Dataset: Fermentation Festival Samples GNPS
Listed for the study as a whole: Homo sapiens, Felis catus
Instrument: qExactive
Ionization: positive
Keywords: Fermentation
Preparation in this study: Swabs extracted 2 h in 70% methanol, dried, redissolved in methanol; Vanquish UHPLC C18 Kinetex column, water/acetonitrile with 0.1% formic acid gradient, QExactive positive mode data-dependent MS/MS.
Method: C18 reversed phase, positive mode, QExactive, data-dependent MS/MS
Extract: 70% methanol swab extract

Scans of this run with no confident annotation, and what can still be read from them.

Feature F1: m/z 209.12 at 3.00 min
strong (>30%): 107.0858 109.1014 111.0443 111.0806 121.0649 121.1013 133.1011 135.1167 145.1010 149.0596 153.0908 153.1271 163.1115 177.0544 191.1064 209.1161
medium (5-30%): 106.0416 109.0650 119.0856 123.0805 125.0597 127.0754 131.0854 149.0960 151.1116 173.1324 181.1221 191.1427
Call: No formula scored well. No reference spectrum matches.

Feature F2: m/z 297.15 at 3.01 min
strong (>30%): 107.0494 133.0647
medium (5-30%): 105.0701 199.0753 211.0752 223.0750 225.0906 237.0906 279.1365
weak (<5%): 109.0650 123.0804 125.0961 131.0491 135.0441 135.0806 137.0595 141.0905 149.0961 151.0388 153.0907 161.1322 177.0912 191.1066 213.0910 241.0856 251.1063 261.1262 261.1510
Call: Fragments with one fitting formula: 107.0494 C7H7O+, 105.0701 C8H9+. No formula scored well. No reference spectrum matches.

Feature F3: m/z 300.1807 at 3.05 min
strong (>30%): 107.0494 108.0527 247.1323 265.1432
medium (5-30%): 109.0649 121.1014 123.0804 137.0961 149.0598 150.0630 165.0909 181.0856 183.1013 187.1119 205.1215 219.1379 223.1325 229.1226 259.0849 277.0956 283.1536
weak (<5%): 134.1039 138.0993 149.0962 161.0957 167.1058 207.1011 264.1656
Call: Fragments with one fitting formula: 137.0961 C9H13O+, 123.0804 C8H11O+, 109.0649 C7H9O+, 107.0494 C7H7O+. No formula scored well. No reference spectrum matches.

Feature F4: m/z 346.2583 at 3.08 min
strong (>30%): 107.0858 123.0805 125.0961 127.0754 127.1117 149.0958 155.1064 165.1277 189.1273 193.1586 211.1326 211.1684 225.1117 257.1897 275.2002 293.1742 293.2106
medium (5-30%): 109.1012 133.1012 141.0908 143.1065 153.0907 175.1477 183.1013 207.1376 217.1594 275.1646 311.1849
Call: Fragments with one fitting formula: 155.1064 C9H15O2+, 143.1065 C8H15O2+, 141.0908 C8H13O2+, 133.1012 C10H13+, 127.1117 C8H15O+, 127.0754 C7H11O2+, 125.0961 C8H13O+, 123.0805 C8H11O+, 109.1012 C8H13+, 107.0858 C8H11+. No formula scored well. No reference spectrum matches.

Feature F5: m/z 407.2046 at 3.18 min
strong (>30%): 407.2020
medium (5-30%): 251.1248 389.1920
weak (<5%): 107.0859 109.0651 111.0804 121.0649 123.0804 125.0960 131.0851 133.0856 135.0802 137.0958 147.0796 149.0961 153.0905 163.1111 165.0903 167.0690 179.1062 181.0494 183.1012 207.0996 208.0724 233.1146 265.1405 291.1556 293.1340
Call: Fragments with one fitting formula: 149.0961 C10H13O+, 137.0958 C9H13O+, 135.0802 C9H11O+, 133.0856 C6H13O3+, 131.0851 C10H11+, 125.0960 C8H13O+, 123.0804 C8H11O+, 121.0649 C8H9O+, 111.0804 C7H11O+, 109.0651 C7H9O+, 107.0859 C8H11+. No formula scored well. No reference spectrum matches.

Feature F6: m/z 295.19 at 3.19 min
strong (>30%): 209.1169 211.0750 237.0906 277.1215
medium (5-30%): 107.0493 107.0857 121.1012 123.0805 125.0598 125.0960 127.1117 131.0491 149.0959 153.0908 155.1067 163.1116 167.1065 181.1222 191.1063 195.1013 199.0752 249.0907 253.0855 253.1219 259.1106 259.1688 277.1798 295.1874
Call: Fragments with one fitting formula: 163.1116 C11H15O+, 155.1067 C9H15O2+, 149.0959 C10H13O+, 127.1117 C8H15O+, 125.0960 C8H13O+, 125.0598 C7H9O2+, 123.0805 C8H11O+, 107.0857 C8H11+, 107.0493 C7H7O+. No formula scored well. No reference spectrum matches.

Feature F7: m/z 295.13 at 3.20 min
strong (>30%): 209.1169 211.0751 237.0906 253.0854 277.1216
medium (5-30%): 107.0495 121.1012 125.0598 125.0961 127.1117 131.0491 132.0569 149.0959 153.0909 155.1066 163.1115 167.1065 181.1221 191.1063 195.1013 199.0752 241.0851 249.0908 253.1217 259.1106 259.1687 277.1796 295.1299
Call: Fragments with one fitting formula: 163.1115 C11H15O+, 155.1066 C9H15O2+, 149.0959 C10H13O+, 127.1117 C8H15O+, 125.0961 C8H13O+, 125.0598 C7H9O2+, 107.0495 C7H7O+. No formula scored well. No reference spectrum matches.

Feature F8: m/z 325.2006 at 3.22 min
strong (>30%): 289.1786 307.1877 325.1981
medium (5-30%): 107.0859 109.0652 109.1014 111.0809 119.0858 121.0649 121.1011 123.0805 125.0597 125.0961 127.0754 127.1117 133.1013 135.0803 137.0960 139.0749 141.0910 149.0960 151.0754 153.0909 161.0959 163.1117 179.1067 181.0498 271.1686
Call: Fragments with one fitting formula: 163.1117 C11H15O+, 151.0754 C9H11O2+, 149.0960 C10H13O+, 141.0910 C8H13O2+, 137.0960 C9H13O+, 135.0803 C9H11O+, 133.1013 C10H13+, 127.1117 C8H15O+, 127.0754 C7H11O2+, 125.0961 C8H13O+, 125.0597 C7H9O2+, 123.0805 C8H11O+, 121.0649 C8H9O+, 119.0858 C9H11+, 111.0809 C7H11O+, 109.1014 C8H13+, 109.0652 C7H9O+, 107.0859 C8H11+. No formula scored well. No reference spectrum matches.

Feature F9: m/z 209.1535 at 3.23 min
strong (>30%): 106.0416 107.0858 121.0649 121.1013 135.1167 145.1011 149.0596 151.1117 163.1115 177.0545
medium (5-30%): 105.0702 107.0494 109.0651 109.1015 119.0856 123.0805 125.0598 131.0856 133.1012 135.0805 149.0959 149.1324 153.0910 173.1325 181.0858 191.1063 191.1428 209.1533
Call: Fragments with one fitting formula: 163.1115 C11H15O+, 153.0910 C9H13O2+, 151.1117 C10H15O+, 149.1324 C11H17+, 149.0959 C10H13O+, 135.1167 C10H15+, 135.0805 C9H11O+, 133.1012 C10H13+, 125.0598 C7H9O2+, 123.0805 C8H11O+, 121.0649 C8H9O+, 119.0856 C9H11+, 109.1015 C8H13+, 109.0651 C7H9O+, 107.0858 C8H11+, 107.0494 C7H7O+, 105.0702 C8H9+. No formula scored well. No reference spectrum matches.

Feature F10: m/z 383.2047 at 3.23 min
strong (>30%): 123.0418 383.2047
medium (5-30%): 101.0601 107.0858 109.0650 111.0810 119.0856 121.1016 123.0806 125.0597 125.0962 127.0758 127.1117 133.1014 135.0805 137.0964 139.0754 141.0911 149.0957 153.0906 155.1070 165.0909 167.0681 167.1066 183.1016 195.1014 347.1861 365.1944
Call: Fragments with one fitting formula: 155.1070 C9H15O2+, 149.0957 C10H13O+, 141.0911 C8H13O2+, 139.0754 C8H11O2+, 137.0964 C9H13O+, 135.0805 C9H11O+, 133.1014 C10H13+, 127.1117 C8H15O+, 127.0758 C7H11O2+, 125.0962 C8H13O+, 125.0597 C7H9O2+, 123.0806 C8H11O+, 119.0856 C9H11+, 111.0810 C7H11O+, 109.0650 C7H9O+, 107.0858 C8H11+, 101.0601 C5H9O2+. No formula scored well. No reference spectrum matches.

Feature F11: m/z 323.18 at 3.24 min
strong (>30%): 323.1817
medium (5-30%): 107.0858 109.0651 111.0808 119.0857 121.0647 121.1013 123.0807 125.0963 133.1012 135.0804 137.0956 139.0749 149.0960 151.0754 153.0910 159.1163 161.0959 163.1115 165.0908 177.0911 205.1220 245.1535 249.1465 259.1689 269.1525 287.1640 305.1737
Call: Fragments with one fitting formula: 163.1115 C11H15O+, 159.1163 C12H15+, 153.0910 C9H13O2+, 151.0754 C9H11O2+, 149.0960 C10H13O+, 137.0956 C9H13O+, 135.0804 C9H11O+, 133.1012 C10H13+, 125.0963 C8H13O+, 123.0807 C8H11O+, 121.0647 C8H9O+, 119.0857 C9H11+, 111.0808 C7H11O+, 109.0651 C7H9O+, 107.0858 C8H11+. No formula scored well. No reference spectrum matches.

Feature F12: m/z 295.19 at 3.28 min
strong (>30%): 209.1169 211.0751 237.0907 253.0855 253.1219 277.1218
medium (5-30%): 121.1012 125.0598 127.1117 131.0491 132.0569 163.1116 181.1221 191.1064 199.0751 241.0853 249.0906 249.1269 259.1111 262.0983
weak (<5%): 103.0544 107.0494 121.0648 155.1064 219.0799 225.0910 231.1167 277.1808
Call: Fragments with one fitting formula: 163.1116 C11H15O+, 127.1117 C8H15O+, 125.0598 C7H9O2+. No formula scored well. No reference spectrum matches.

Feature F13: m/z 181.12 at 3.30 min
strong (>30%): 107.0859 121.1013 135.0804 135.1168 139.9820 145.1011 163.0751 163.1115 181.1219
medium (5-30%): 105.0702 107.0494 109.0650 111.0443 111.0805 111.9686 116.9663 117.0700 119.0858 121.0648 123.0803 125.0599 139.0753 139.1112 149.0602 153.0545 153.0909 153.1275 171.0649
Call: Fragments with one fitting formula: 135.0804 C9H11O+, 123.0803 C8H11O+, 121.0648 C8H9O+, 111.0805 C7H11O+, 109.0650 C7H9O+, 107.0859 C8H11+, 107.0494 C7H7O+, 105.0702 C8H9+. No formula scored well. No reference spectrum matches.

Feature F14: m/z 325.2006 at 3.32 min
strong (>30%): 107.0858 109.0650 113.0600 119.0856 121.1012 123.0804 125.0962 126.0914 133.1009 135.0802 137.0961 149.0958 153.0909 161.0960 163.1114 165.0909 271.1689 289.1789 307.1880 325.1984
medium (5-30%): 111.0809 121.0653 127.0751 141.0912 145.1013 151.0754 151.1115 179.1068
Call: Fragments with one fitting formula: 163.1114 C11H15O+, 151.1115 C10H15O+, 151.0754 C9H11O2+, 149.0958 C10H13O+, 145.1013 C11H13+, 141.0912 C8H13O2+, 137.0961 C9H13O+, 135.0802 C9H11O+, 133.1009 C10H13+, 127.0751 C7H11O2+, 126.0914 C7H12NO+, 125.0962 C8H13O+, 123.0804 C8H11O+, 119.0856 C9H11+, 113.0600 C6H9O2+, 111.0809 C7H11O+, 109.0650 C7H9O+, 107.0858 C8H11+. No formula scored well. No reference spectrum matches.

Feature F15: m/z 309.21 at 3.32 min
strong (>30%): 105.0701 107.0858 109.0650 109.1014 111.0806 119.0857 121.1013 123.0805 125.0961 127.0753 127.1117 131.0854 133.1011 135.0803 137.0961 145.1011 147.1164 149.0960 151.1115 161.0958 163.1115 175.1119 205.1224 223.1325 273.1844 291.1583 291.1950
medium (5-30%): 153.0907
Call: Fragments with one fitting formula: 147.1164 C11H15+, 145.1011 C11H13+, 133.1011 C10H13+, 131.0854 C10H11+, 119.0857 C9H11+, 109.1014 C8H13+, 109.0650 C7H9O+, 107.0858 C8H11+, 105.0701 C8H9+. No formula scored well. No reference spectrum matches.

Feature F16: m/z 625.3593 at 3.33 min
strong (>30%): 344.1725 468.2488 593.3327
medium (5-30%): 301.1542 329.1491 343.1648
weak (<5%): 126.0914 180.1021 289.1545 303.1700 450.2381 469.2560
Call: No formula scored well. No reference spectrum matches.

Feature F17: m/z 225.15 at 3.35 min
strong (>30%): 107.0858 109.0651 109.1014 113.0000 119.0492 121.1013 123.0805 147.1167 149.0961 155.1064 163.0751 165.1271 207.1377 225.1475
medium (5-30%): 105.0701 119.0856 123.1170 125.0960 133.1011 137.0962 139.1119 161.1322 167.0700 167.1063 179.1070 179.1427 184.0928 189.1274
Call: Fragments with one fitting formula: 165.1271 C11H17O+, 161.1322 C12H17+, 155.1064 C9H15O2+, 149.0961 C10H13O+, 147.1167 C11H15+, 139.1119 C9H15O+, 137.0962 C9H13O+, 133.1011 C10H13+, 125.0960 C8H13O+, 123.1170 C9H15+, 123.0805 C8H11O+, 119.0856 C9H11+, 109.1014 C8H13+, 109.0651 C7H9O+, 107.0858 C8H11+, 105.0701 C8H9+. No formula scored well. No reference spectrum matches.

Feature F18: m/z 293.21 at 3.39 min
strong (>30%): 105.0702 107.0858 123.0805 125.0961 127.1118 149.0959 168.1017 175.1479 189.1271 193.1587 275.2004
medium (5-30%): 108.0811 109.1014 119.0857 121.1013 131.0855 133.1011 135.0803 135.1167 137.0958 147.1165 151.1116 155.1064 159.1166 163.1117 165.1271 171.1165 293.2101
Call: Fragments with one fitting formula: 165.1271 C11H17O+, 163.1117 C11H15O+, 159.1166 C12H15+, 155.1064 C9H15O2+, 151.1116 C10H15O+, 149.0959 C10H13O+, 147.1165 C11H15+, 137.0958 C9H13O+, 135.1167 C10H15+, 135.0803 C9H11O+, 133.1011 C10H13+, 131.0855 C10H11+, 127.1118 C8H15O+, 125.0961 C8H13O+, 123.0805 C8H11O+, 119.0857 C9H11+, 109.1014 C8H13+, 107.0858 C8H11+, 105.0702 C8H9+. No formula scored well. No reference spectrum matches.

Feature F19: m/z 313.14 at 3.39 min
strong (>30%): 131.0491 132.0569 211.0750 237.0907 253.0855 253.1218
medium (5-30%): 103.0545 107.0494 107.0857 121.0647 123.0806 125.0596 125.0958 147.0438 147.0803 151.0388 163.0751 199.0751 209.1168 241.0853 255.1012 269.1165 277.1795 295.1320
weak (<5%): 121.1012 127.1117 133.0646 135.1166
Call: Fragments with one fitting formula: 125.0958 C8H13O+, 125.0596 C7H9O2+, 123.0806 C8H11O+, 121.0647 C8H9O+, 107.0857 C8H11+, 107.0494 C7H7O+, 103.0545 C8H7+. No formula scored well. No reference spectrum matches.
